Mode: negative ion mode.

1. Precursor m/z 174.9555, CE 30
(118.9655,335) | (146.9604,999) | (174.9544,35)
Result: Likely calcium adduct ion: CaC3H3O6-. This scan alone may not settle the call. RT 876 s.

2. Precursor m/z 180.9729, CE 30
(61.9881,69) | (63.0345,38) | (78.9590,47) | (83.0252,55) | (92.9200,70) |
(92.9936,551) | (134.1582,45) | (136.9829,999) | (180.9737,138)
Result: Likely inorganic or metal-containing ion. RT 882 s.

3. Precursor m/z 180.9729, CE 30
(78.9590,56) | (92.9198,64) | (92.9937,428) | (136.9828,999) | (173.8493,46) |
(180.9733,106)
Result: Likely inorganic or metal-containing ion. RT 865 s.

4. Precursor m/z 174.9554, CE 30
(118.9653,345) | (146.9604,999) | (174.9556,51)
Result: Likely inorganic or metal-containing ion. RT 864 s.

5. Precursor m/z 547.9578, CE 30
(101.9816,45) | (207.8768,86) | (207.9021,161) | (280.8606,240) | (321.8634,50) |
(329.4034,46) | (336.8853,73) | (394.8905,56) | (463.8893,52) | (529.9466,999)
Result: Likely inorganic or metal-containing ion. RT 862 s.

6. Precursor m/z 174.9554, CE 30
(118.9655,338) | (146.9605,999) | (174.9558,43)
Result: Likely inorganic or metal-containing ion. RT 880 s.

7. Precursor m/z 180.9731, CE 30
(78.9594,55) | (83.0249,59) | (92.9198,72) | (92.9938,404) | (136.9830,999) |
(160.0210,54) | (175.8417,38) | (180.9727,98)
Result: Likely inorganic or metal-containing ion. RT 870 s.

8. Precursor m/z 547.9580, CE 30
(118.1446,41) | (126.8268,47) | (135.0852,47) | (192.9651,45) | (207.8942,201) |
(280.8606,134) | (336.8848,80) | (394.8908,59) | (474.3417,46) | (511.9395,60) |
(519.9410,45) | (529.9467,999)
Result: Likely inorganic or metal-containing ion. RT 858 s.

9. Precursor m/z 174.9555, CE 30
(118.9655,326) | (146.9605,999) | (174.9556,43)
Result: Likely calcium adduct ion: CaC3H3O6-. This scan alone may not settle the call. RT 885 s.

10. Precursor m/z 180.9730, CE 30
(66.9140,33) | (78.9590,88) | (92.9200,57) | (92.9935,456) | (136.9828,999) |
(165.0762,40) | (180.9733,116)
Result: Likely inorganic or metal-containing ion. RT 878 s.

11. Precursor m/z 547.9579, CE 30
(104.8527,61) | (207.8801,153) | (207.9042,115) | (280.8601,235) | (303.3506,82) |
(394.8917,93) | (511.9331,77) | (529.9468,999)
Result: Likely inorganic or metal-containing ion. RT 883 s.

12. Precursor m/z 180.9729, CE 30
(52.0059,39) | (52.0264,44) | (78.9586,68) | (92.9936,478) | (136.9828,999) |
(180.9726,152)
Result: Likely inorganic or metal-containing ion. RT 861 s.

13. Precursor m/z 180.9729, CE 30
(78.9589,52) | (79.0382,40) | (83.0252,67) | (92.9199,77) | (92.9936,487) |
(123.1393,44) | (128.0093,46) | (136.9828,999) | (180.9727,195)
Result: Likely inorganic or metal-containing ion. RT 891 s.

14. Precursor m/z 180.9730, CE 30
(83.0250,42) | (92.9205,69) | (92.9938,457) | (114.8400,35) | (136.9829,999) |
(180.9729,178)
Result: Likely inorganic or metal-containing ion. RT 886 s.

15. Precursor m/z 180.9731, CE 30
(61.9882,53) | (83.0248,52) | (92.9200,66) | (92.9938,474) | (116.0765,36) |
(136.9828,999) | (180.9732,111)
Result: Likely inorganic or metal-containing ion. RT 874 s.

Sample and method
MS platform: Thermo Q Exactive HF hybrid Orbitrap
Sample metadata: run type: pooled QC; material: HEK cells; chromatography: HILIC; XBridge BEH Amide (100 x 2.1mm,2.5um)
Study: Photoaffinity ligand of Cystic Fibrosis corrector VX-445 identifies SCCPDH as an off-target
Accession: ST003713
